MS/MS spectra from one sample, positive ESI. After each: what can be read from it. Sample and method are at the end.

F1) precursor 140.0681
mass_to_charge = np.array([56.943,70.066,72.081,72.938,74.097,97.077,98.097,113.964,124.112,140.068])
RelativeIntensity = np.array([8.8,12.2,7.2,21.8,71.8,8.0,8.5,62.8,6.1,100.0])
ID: Best ion formula, uncertain: C5H11NNaO2+. This spectrum alone may not be enough to confirm it. Some main peaks are unassigned, so the spectrum may be mixed. Retention 2.6 min.

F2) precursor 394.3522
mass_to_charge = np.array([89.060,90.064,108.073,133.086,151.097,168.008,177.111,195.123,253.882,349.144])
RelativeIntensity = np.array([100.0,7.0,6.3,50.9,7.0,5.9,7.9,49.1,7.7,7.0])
assignment = ["","","","","C6H15O4+","","","C8H19O5+ (C13H29N lost)","",""]
ID: Best ion formula, uncertain: C21H48NO5+. This ion alone may not settle the call. Retention 6.3 min.

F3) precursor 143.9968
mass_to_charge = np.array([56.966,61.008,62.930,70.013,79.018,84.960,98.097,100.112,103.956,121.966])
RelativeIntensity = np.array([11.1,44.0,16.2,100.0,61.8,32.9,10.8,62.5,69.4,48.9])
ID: Small ions: 79.018 C5H3O+. Retention 8.5 min.

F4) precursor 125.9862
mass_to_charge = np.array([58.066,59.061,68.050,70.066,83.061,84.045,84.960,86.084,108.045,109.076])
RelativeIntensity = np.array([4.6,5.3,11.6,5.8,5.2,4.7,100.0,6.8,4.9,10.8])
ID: Unknown. Retention 9.5 min.

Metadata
MS platform: Q Exactive
Study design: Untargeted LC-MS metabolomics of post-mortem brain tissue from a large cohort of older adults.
Run type: blank
Project: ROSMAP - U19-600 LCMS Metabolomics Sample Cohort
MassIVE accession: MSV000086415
